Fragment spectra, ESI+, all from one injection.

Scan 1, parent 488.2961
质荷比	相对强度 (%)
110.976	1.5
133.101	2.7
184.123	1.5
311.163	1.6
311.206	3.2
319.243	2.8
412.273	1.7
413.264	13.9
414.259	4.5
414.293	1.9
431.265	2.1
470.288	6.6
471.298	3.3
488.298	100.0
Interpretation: [M+Na]+ of C26H43NO6; probably glycocholic acid, CC(CCC(=O)NCC(=O)O)C1CCC2C3C(O)CC4CC(O)CCC4(C)C3CC(O)C12C or a near isomer. Class: Steroids and steroid derivatives. Confidence 0.82. RT = 4.5 min.
Structure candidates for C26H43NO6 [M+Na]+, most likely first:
  0.28 glycocholic acid, CC(CCC(=O)NCC(=O)O)C1CCC2C3C(O)CC4CC(O)CCC4(C)C3CC(O)C12C
  0.07 CC(CCC(=O)NCC(=O)O)C1CCC2C3(O)CCC4CC(O)CCC4(C)C3CC(O)C12C
  0.05 glycohyocholic acid, CC(CCC(=O)NCC(=O)O)C1CCC2C3C(O)C(O)C4CC(O)CCC4(C)C3CCC12C
  0.05 CC(CCC(=O)NCC(=O)O)C1CCC2C3CC(O)C4CC(O)CCC4(C)C3CC(O)C12C
  0.55 other
Fragment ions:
  133.101: C10H13+
  311.163: C18H24NaO3+
  319.243: C24H31+
  413.264: C24H38NaO4+ loss of C2H5NO2
  414.259: C23H37NNaO4+ loss of C3H6O2
  470.288: C26H41NNaO5+ loss of H2O
  488.298: C26H43NNaO6+ (precursor)

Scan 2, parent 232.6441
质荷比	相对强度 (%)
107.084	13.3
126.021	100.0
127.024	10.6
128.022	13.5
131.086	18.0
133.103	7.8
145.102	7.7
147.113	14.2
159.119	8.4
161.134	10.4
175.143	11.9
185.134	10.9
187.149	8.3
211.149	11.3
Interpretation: No annotation. RT = 4.7 min

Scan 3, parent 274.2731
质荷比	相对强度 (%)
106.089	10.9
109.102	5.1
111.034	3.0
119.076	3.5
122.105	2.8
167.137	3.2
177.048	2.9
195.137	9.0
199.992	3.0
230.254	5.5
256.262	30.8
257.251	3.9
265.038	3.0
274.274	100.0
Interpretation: The ion is C16H36NO2+. RT = 4.8 min

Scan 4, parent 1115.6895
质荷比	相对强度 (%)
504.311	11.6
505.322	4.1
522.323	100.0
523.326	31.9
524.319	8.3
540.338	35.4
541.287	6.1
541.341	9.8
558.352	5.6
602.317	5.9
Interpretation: The ion is C58H103N2O14S2+. This ion alone may not settle the call. Some main peaks are unassigned, so the spectrum may be mixed. RT = 5.0 min

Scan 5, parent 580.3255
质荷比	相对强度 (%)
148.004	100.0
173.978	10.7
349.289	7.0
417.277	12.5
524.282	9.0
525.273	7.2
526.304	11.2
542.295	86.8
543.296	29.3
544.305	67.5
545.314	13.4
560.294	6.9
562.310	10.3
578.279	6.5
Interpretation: [M+Na]+ of C29H51NO7S; a weak lead is CC(CCCC(C)C1CCC2C3C(O)CC4CC(O)CCC4(C)C3CC(O)C12C)C(=O)NCCS(=O)(=O)O or something close to it. Confidence 0.50. RT = 5.0 min.
Structure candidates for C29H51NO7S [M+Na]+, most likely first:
  0.10 CC(CCCC(C)C1CCC2C3C(O)CC4CC(O)CCC4(C)C3CC(O)C12C)C(=O)NCCS(=O)(=O)O
  0.05 CC(CCC(O)C(C)C(=O)NCCS(=O)(=O)O)C1CCC2C3C(O)CC4CC(O)CCC4(C)C3CCC12C (in silico)
  0.85 other

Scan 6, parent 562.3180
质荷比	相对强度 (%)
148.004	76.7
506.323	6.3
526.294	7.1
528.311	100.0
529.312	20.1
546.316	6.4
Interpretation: Tentative composition C29H49NNaO6S+. A better scan would help confirm this. RT = 5.3 min

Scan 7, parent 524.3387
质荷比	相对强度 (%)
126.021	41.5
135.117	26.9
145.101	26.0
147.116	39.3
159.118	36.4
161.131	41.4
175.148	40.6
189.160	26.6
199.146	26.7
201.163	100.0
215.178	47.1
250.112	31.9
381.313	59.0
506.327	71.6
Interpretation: [M+H-H2O]+ of C29H51NO6S; a weak lead is 3alpha,7alpha-dihydroxy-5beta-cholestan-26-oyl taurine, CC(CCCC(C)C1CCC2C3C(O)CC4CC(O)CCC4(C)C3CCC12C)C(=O)NCCS(=O)(=O)O or something close to it. Class: Steroids and steroid derivatives. Confidence 0.51. RT = 5.3 min.
Structure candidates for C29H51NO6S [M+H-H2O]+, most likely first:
  0.41 3alpha,7alpha-dihydroxy-5beta-cholestan-26-oyl taurine, CC(CCCC(C)C1CCC2C3C(O)CC4CC(O)CCC4(C)C3CCC12C)C(=O)NCCS(=O)(=O)O
  0.59 other
Fragment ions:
  126.021: C2H8NO3S+
  135.117: C10H15+
  145.101: C11H13+
  147.116: C11H15+
  159.118: C12H15+
  161.131: C12H17+
  175.148: C13H19+
  199.146: C15H19+
  201.163: C15H21+
  215.178: C16H23+
  250.112: C10H20NO4S+
  381.313: C27H41O+
  506.327: C29H48NO4S+ loss of H2O

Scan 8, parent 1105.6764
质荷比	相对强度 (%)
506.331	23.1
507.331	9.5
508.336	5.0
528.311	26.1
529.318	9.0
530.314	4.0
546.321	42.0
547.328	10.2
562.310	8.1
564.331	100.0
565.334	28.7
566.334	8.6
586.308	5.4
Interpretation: Tentative composition C58H102N2NaO12S2+. Some main peaks are unassigned, so the spectrum may be mixed. RT = 5.4 min

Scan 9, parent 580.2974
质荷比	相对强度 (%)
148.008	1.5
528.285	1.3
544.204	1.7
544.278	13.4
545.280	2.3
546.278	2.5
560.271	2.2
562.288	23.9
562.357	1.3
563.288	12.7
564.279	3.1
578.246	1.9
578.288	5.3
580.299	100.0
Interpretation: Precursor loses H2O to 562.288, 2 H2O to 544.278. RT = 5.4 min

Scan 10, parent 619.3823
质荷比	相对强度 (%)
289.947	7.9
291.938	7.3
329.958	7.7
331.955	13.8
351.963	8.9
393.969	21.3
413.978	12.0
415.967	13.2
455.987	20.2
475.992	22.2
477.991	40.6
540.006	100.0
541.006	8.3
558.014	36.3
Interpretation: The ion is C35H55O9+. A better scan would help confirm this. Some main peaks are unassigned, so the spectrum may be mixed. RT = 5.7 min

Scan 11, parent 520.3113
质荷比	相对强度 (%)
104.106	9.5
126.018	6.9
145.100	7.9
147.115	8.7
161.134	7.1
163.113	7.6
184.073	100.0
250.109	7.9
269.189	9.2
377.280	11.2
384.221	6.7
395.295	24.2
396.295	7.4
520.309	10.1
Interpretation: By mass alone: 126.018 C5H4NO3+, 104.106 C5H14NO+. RT = 5.7 min

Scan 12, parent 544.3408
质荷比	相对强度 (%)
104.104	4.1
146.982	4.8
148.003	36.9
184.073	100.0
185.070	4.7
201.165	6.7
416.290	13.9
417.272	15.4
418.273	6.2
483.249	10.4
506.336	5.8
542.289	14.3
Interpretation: C28H51NO7P+; most likely C28H50NO7P as [M+H]+. No structure assigned. Class: Glycerophospholipids. Confidence 0.73. RT = 5.7 min.
Fragment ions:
  184.073: C5H15NO4P+
  201.165: C15H21+
  416.290: C22H43NO4P+

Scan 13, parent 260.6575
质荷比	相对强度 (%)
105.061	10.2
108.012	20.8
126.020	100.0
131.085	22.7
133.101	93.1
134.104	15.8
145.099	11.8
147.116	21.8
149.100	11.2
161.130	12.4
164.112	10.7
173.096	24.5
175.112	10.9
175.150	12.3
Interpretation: No confident match or formula. RT = 5.7 min

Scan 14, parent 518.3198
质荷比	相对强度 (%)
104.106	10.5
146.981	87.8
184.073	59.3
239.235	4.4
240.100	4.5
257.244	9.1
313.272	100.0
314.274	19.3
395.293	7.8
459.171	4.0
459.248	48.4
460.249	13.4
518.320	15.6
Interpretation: Tentatively the lipid LPC 16:0 (C24H50NO7P, [M+Na]+). Confidence 0.57. RT = 5.8 min.
Fragment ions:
  104.106: C5H14NO+
  146.981: C2H5NaO4P+
  239.235: C16H31O+
  313.272: C19H37O3+
  395.293: C20H44O5P+
  459.248: C21H41NaO7P+ loss of C3H9N
  518.320: C24H50NNaO7P+ (precursor)

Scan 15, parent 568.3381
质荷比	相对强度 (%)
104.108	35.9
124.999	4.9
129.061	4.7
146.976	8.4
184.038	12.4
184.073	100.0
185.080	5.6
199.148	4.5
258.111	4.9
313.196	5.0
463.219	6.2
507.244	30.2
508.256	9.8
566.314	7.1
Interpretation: Likely the lipid LPC 22:6 (C30H50NO7P, [M+H]+). Confidence 0.82. RT = 5.8 min.
Fragment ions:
  104.108: C5H14NO+
  124.999: C2H6O4P+
  184.073: C5H15NO4P+
  185.080: C9H13O4+
  199.148: C15H19+

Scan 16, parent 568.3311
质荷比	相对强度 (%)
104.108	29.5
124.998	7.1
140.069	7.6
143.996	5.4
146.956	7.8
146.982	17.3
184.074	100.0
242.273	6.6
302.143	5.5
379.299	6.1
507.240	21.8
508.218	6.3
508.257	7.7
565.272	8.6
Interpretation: Tentative composition C28H52NNaO7P+. Class: Glycerophospholipids. A better scan would help confirm this. Confidence 0.72. RT = 5.8 min.
Fragment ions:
  104.108: C5H14NO+
  146.982: C2H5NaO4P+

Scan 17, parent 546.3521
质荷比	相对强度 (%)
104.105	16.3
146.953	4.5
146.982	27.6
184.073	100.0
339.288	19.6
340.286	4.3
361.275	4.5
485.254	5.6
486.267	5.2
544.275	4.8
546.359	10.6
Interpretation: Tentatively the lipid LPC 20:3 (C28H52NO7P, [M+H]+). Confidence 0.67. RT = 5.9 min.
Fragment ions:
  104.105: C5H14NO+
  184.073: C5H15NO4P+
  339.288: C21H39O3+
  340.286: C20H38NO3+
  361.275: C23H37O3+
  546.359: C28H53NO7P+ (precursor)

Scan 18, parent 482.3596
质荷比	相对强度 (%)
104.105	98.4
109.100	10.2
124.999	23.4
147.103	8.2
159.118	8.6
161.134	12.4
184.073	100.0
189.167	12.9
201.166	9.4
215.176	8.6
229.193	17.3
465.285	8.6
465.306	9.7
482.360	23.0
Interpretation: C24H53NO6P+; most likely C24H52NO6P as [M+H]+. No structure assigned. A better scan would help confirm this. Confidence 0.88. RT = 6.1 min.
Fragment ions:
  104.105: C5H14NO+
  109.100: C8H13+
  124.999: C2H6O4P+
  159.118: C12H15+
  184.073: C5H15NO4P+
  229.193: C17H25+
  482.360: C24H53NO6P+ (precursor)

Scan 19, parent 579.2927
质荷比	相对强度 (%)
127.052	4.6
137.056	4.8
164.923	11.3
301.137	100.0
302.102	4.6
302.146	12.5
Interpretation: Tentative composition C32H44NaO8+. A better scan would help confirm this. Some main peaks are unassigned, so the spectrum may be mixed. RT = 6.4 min

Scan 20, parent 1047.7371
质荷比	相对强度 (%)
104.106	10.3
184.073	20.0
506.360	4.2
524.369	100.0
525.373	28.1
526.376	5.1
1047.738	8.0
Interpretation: The ion is C52H109N2O14P2+. Some main peaks are unassigned, so the spectrum may be mixed. RT = 6.4 min

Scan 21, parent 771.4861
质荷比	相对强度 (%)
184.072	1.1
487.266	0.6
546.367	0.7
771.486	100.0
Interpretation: Likely the lipid PS 34:5 (C40H68NO10P, [M+NH4]+). A better scan would help confirm this. Confidence 0.77. RT = 6.4 min.
Fragment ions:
  184.072: C5H15NO4P+
  771.486: C40H72N2O10P+ (precursor)

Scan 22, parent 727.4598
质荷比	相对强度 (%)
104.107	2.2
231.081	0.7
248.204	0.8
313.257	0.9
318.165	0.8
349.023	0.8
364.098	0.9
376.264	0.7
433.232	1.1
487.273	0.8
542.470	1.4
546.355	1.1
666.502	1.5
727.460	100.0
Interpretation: The ion is C37H68NaO12+. This ion alone may not settle the call. RT = 6.5 min

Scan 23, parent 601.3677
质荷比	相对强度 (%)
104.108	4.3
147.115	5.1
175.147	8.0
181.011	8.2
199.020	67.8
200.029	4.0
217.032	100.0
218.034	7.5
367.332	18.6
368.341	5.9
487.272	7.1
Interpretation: C33H54NaO8+; most likely C33H54O8 as [M+Na]+. No structure assigned. Class: Steroids and steroid derivatives. Confidence 0.89. RT = 6.6 min.
Fragment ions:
  175.147: C13H19+
  199.020: C6H8NaO6+

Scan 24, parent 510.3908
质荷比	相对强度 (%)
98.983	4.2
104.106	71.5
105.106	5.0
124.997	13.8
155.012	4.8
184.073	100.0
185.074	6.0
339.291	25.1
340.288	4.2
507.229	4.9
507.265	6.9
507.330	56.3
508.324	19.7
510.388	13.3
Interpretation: Likely the lipid LPC O-18:0 (C26H56NO6P, [M+H]+). Confidence 0.71. RT = 6.6 min.
Fragment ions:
  98.983: H4O4P+
  104.106: C5H14NO+
  184.073: C5H15NO4P+
  510.388: C26H57NO6P+ (precursor)

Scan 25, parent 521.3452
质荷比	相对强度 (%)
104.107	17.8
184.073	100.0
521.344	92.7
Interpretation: Tentatively the lipid LPC 18:2 (C26H50NO7P, [M+H]+). The selected precursor is its M+1 isotope peak. Confidence 0.51. RT = 6.7 min

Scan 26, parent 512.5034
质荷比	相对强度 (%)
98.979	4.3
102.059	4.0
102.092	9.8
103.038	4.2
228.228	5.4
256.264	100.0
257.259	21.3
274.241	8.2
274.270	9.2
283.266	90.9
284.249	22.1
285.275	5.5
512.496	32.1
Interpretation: The ion is C32H66NO3+. A better scan would help confirm this. RT = 7.5 min

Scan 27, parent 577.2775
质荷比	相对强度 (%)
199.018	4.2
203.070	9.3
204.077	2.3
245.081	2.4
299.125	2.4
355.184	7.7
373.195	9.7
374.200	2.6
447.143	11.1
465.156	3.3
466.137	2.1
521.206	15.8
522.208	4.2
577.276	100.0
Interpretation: C32H42NaO8+; most likely C32H42O8 as [M+Na]+. No structure assigned. A better scan would help confirm this. Confidence 0.86. RT = 7.6 min.
Fragment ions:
  203.070: C12H11O3+
  245.081: C14H13O4+
  447.143: C24H24NaO7+
  577.276: C32H42NaO8+ (precursor)

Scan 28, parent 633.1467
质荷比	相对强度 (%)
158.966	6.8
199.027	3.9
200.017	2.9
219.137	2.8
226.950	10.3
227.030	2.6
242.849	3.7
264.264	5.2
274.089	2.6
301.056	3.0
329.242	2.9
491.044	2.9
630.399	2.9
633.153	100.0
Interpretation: Likely siloxane background ion. A better scan would help confirm this. Confidence 0.93. RT = 8.1 min

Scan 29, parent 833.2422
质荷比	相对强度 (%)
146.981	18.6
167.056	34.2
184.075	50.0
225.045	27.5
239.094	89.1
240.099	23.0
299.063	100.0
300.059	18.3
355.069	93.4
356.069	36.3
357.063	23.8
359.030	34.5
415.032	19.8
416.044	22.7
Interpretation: Likely siloxane background ion. Confidence 0.95. RT = 8.2 min

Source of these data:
Source given for the study: animalia
Acquired on: maXis
Preparation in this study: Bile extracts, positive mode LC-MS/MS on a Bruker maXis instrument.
Method: positive mode LC-MS/MS, maXis
Material: bile
Data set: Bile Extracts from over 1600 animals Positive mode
Tags: Bile Acids, Animals, Bile Salts
